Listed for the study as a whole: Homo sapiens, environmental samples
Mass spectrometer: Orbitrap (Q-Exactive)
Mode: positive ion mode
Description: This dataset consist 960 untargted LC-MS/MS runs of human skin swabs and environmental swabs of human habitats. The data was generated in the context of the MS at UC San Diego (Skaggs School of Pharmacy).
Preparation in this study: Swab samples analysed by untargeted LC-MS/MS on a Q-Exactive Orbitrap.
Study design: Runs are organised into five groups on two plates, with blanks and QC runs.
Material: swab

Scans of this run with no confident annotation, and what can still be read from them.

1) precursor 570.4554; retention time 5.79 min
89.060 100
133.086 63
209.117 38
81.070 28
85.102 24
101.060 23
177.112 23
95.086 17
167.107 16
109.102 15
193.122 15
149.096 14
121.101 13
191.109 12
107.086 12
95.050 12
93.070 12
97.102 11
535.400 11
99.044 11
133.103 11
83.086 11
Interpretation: C29H64NO9+; most likely C29H60O9 as [M+NH4]+. No structure assigned. A better scan would help confirm this. Estimated probability 0.70.
Peak formulas, by exact mass: 209.117: C12H17O3+ | 193.122: C12H17O2+ | 177.112: C8H17O4+ | 167.107: C10H15O2+ | 109.102: C8H13+ | 107.086: C8H11+ | 101.060: C5H9O2+ | 99.044: C5H7O2+ | 97.102: C7H13+ | 95.086: C7H11+ | 95.050: C6H7O+ | 93.070: C7H9+ | 89.060: C4H9O2+ | 85.102: C6H13+ | 83.086: C6H11+ | 81.070: C6H9+

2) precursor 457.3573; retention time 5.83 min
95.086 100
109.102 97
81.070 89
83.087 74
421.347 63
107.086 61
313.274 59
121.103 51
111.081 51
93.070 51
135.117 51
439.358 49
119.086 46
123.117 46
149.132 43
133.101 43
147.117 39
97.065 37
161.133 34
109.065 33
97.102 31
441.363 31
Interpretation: Low-mass fragments fit 161.133 C12H17+, 149.132 C11H17+, 147.117 C11H15+, 135.117 C10H15+, 123.117 C9H15+, 119.086 C9H11+, 111.081 C7H11O+, 109.102 C8H13+, 109.065 C7H9O+, 107.086 C8H11+, 97.102 C7H13+, 97.065 C6H9O+, 95.086 C7H11+, 93.070 C7H9+, 81.070 C6H9+.

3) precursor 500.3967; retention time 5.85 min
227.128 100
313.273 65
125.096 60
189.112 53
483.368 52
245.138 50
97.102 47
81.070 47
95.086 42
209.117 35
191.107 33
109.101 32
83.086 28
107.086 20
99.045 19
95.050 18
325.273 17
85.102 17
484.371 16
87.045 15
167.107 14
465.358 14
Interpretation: Ion formula probably C28H54NO6+. A better scan would help confirm this. Estimated probability 0.75.
Peak formulas, by exact mass: 483.368: C28H51O6+ loss of NH3 | 465.358: C28H49O5+ loss of H2O + NH3 | 325.273: C20H37O3+ | 313.273: C19H37O3+ | 245.138: C12H21O5+ | 227.128: C12H19O4+ | 209.117: C12H17O3+ | 191.107: C12H15O2+ | 189.112: C9H17O4+ | 167.107: C10H15O2+ | 109.101: C8H13+ | 107.086: C8H11+ | 99.045: C5H7O2+ | 97.102: C7H13+ | 95.086: C7H11+ | 95.050: C6H7O+ | 87.045: C4H7O2+ | 85.102: C6H13+ | 83.086: C6H11+ | 81.070: C6H9+

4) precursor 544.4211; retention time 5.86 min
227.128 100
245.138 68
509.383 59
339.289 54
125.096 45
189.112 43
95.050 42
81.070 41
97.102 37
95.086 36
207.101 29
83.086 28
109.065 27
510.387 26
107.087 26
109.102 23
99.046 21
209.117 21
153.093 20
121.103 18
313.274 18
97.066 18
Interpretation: Ion formula probably C30H58NO7+.
Peak formulas, by exact mass: 509.383: C30H53O6+ loss of H2O + NH3 | 339.289: C21H39O3+ | 313.274: C19H37O3+ | 245.138: C12H21O5+ | 227.128: C12H19O4+ | 209.117: C12H17O3+ | 207.101: C12H15O3+ | 189.112: C9H17O4+ | 109.102: C8H13+ | 109.065: C7H9O+ | 97.102: C7H13+ | 95.086: C7H11+ | 95.050: C6H7O+ | 83.086: C6H11+ | 81.070: C6H9+

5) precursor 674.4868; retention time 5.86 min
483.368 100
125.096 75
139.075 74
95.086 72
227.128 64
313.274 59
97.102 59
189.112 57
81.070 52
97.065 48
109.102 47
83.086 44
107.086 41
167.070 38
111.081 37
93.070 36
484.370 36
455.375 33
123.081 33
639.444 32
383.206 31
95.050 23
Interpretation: Ion formula probably C36H68NO10+.
Peak formulas, by exact mass: 639.444: C36H63O9+ loss of H2O + NH3 | 483.368: C28H51O6+ | 455.375: C27H51O5+ | 313.274: C19H37O3+ | 227.128: C12H19O4+ | 189.112: C9H17O4+ | 167.070: C9H11O3+ | 139.075: C8H11O2+ | 111.081: C7H11O+ | 109.102: C8H13+ | 107.086: C8H11+ | 97.102: C7H13+ | 97.065: C6H9O+ | 95.086: C7H11+ | 95.050: C6H7O+ | 93.070: C7H9+ | 83.086: C6H11+ | 81.070: C6H9+

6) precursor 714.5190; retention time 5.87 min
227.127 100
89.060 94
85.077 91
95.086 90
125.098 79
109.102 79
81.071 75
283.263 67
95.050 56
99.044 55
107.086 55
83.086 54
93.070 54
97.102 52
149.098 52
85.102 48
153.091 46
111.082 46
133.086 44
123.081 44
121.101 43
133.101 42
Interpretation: Low-mass fragments fit 109.102 C8H13+, 107.086 C8H11+, 99.044 C5H7O2+, 97.102 C7H13+, 95.086 C7H11+, 95.050 C6H7O+, 93.070 C7H9+, 89.060 C4H9O2+, 85.102 C6H13+, 85.077 C4H9N2+, 83.086 C6H11+, 81.071 C6H9+. Commonly read as 89.060 (polyethylene glycol unit), though other structures fit.

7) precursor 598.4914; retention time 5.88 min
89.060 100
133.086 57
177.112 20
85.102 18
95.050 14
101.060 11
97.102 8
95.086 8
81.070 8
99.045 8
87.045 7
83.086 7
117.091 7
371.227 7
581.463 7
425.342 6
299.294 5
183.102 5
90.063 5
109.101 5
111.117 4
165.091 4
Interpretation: [M+NH4]+ of C31H64O9; a weak lead is CCCCCCCCCCCCCCCOCCOCCOCCOCCOCCOCCOCCOCCO or something close to it. Class: Organooxygen compounds. Estimated probability 0.64.
Peak formulas, by exact mass: 581.463: C31H65O9+ loss of NH3 | 371.227: C16H35O9+ | 299.294: C19H39O2+ | 183.102: C10H15O3+ | 165.091: C10H13O2+ | 117.091: C6H13O2+ | 111.117: C8H15+ | 109.101: C8H13+ | 101.060: C5H9O2+ | 99.045: C5H7O2+ | 97.102: C7H13+ | 95.086: C7H11+ | 95.050: C6H7O+ | 87.045: C4H7O2+ | 85.102: C6H13+ | 83.086: C6H11+ | 81.070: C6H9+
Candidates for C31H64O9 [M+NH4]+, with the chance of each: CCCCCCCCCCCCCCCOCCOCCOCCOCCOCCOCCOCCOCCO (0.64) | none of these (0.36)

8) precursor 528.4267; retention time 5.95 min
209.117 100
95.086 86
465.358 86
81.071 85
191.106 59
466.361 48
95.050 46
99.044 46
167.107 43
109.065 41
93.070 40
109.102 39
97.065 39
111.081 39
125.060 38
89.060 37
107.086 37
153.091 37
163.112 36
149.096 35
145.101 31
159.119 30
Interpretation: Ion formula C30H58NO6+; adduct and structure open. A better scan would help confirm this. Estimated probability 0.90.
Peak formulas, by exact mass: 465.358: C28H49O5+ loss of C2H9NO | 209.117: C12H17O3+ | 191.106: C12H15O2+ | 167.107: C10H15O2+ | 163.112: C11H15O+ | 145.101: C11H13+ | 125.060: C7H9O2+ | 111.081: C7H11O+ | 109.102: C8H13+ | 109.065: C7H9O+ | 107.086: C8H11+ | 99.044: C5H7O2+ | 97.065: C6H9O+ | 95.086: C7H11+ | 95.050: C6H7O+ | 93.070: C7H9+ | 81.071: C6H9+

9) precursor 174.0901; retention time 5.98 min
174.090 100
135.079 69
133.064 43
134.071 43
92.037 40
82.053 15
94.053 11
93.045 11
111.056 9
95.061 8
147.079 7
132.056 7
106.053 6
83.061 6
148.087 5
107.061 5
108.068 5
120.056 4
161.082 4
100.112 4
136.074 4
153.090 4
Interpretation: Low-mass fragments fit 161.082 C8H9N4+, 107.061 C6H7N2+.

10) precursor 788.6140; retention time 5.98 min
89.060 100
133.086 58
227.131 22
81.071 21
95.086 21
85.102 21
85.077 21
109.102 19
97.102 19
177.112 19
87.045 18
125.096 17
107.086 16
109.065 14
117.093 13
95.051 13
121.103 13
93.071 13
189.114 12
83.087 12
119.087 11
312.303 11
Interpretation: Low-mass fragments fit 109.102 C8H13+, 109.065 C7H9O+, 107.086 C8H11+, 97.102 C7H13+, 95.086 C7H11+, 89.060 C4H9O2+, 87.045 C4H7O2+, 85.102 C6H13+, 85.077 C4H9N2+, 81.071 C6H9+. Commonly read as 89.060 (polyethylene glycol unit), though other structures fit.

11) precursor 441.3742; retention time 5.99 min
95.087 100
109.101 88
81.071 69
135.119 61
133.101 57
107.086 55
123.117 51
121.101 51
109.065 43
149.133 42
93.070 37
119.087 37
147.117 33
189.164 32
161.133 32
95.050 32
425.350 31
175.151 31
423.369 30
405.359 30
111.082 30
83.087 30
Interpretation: C30H49O2+; most likely C30H48O2 as [M+H]+. No structure assigned.

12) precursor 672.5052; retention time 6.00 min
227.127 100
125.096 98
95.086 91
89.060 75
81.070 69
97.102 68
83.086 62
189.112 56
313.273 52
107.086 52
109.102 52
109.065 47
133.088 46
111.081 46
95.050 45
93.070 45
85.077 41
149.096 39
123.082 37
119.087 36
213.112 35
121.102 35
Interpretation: Low-mass fragments fit 111.081 C7H11O+, 109.102 C8H13+, 109.065 C7H9O+, 107.086 C8H11+, 97.102 C7H13+, 95.086 C7H11+, 95.050 C6H7O+, 93.070 C7H9+, 89.060 C4H9O2+, 85.077 C4H9N2+, 83.086 C6H11+, 81.070 C6H9+. Commonly read as 89.060 (polyethylene glycol unit), though other structures fit.

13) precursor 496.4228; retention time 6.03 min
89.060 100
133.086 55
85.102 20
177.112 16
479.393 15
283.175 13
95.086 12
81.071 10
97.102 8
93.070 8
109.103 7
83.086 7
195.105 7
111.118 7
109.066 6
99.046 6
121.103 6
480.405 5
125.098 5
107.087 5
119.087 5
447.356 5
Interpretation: [M+NH4]+ of C26H54O7; a weak lead is 3,6,9,12,15,18-Hexaoxadotriacontan-1-ol, CCCCCCCCCCCCCCOCCOCCOCCOCCOCCOCCO or something close to it. Class: Organooxygen compounds. Estimated probability 0.55.
Peak formulas, by exact mass: 479.393: C26H55O7+ loss of NH3 | 283.175: C12H27O7+ | 97.102: C7H13+ | 95.086: C7H11+ | 93.070: C7H9+ | 85.102: C6H13+ | 83.086: C6H11+ | 81.071: C6H9+
Candidates for C26H54O7 [M+NH4]+, with the chance of each: 3,6,9,12,15,18-Hexaoxadotriacontan-1-ol, CCCCCCCCCCCCCCOCCOCCOCCOCCOCCOCCO (0.55) | none of these (0.45)

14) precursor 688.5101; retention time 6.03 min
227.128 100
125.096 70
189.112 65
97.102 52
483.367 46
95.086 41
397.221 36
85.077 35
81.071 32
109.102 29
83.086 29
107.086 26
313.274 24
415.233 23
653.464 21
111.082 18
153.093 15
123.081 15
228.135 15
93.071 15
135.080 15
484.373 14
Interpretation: Low-mass fragments fit 109.102 C8H13+, 107.086 C8H11+, 97.102 C7H13+, 95.086 C7H11+, 85.077 C4H9N2+, 83.086 C6H11+, 81.071 C6H9+.

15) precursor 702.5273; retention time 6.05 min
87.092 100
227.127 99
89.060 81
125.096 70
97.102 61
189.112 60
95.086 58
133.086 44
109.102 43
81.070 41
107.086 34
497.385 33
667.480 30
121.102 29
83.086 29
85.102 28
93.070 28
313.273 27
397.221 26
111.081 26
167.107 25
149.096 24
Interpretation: Low-mass fragments fit 111.081 C7H11O+, 109.102 C8H13+, 107.086 C8H11+, 97.102 C7H13+, 95.086 C7H11+, 93.070 C7H9+, 89.060 C4H9O2+, 87.092 C4H11N2+, 85.102 C6H13+, 83.086 C6H11+, 81.070 C6H9+. Commonly read as 89.060 (polyethylene glycol unit), though other structures fit.

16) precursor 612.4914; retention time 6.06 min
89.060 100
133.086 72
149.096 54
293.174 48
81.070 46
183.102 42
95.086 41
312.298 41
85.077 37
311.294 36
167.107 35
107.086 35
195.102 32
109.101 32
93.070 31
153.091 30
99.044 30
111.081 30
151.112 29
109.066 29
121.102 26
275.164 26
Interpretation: Low-mass fragments fit 151.112 C10H15O+, 111.081 C7H11O+, 109.101 C8H13+, 107.086 C8H11+, 99.044 C5H7O2+, 95.086 C7H11+, 93.070 C7H9+, 89.060 C4H9O2+, 81.070 C6H9+. Commonly read as 89.060 (polyethylene glycol unit), though other structures fit.

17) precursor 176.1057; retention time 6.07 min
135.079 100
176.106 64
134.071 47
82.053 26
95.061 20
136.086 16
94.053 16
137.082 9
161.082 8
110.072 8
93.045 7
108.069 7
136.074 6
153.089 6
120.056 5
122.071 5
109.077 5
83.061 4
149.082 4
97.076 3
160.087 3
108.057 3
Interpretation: Low-mass fragments fit 137.082 C6H9N4+, 136.086 C7H10N3+, 134.071 C7H8N3+, 122.071 C6H8N3+.

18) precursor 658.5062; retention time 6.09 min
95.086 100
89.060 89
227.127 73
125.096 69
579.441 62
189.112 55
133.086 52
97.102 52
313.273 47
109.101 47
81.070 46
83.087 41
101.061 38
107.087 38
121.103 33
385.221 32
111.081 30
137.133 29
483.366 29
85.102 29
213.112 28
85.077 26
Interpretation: Ion formula probably C33H72NO11+. Class: Organooxygen compounds. A better scan would help confirm this. Estimated probability 0.87.
Peak formulas, by exact mass: 313.273: C19H37O3+ | 227.127: C12H19O4+ | 213.112: C11H17O4+ | 189.112: C9H17O4+ | 137.133: C10H17+ | 111.081: C7H11O+ | 109.101: C8H13+ | 97.102: C7H13+ | 95.086: C7H11+ | 89.060: C4H9O2+ | 85.102: C6H13+ | 81.070: C6H9+

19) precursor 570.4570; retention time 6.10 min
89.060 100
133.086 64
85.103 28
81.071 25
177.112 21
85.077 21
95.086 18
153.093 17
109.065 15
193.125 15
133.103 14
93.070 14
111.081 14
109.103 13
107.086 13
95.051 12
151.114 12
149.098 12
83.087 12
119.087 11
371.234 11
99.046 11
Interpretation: Ion formula probably C29H64NO9+. Estimated probability 0.58.
Peak formulas, by exact mass: 177.112: C8H17O4+ | 111.081: C7H11O+ | 109.065: C7H9O+ | 107.086: C8H11+ | 95.086: C7H11+ | 93.070: C7H9+ | 89.060: C4H9O2+ | 81.071: C6H9+

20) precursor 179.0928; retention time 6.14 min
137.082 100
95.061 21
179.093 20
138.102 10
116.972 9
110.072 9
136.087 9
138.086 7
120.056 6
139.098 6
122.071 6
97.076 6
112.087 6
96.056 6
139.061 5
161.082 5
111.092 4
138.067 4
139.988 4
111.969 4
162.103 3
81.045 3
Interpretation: C8H11N4O+; most likely C8H10N4O as [M+H]+. No structure assigned. Estimated probability 0.84.
Peak formulas, by exact mass: 179.093: C8H11N4O+ (precursor) | 161.082: C8H9N4+ loss of H2O | 139.061: C5H7N4O+ loss of C3H4 | 137.082: C6H9N4+ loss of C2H2O | 136.087: C7H10N3+ loss of HNCO | 122.071: C6H8N3+ loss of C2H3NO | 120.056: C6H6N3+ loss of C2H5NO | 112.087: C5H10N3+ loss of C3HNO | 111.092: C6H11N2+ loss of C2N2O | 110.072: C5H8N3+ loss of C3H3NO | 97.076: C5H9N2+ loss of C3H2N2O | 96.056: C4H6N3+ loss of C4H5NO | 95.061: C5H7N2+ loss of C3H4N2O

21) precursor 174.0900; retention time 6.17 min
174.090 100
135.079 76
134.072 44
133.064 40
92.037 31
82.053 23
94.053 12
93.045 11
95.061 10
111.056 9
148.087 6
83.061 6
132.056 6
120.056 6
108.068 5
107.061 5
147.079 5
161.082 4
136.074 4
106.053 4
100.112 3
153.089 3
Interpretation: Low-mass fragments fit 161.082 C8H9N4+, 132.056 C7H6N3+, 120.056 C6H6N3+, 107.061 C6H7N2+, 95.061 C5H7N2+.

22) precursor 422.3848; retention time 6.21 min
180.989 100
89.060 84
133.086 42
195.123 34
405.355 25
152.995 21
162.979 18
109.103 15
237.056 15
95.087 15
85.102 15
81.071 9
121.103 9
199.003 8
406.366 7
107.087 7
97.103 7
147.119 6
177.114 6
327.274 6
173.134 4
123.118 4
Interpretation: Ion formula probably C23H52NO5+.
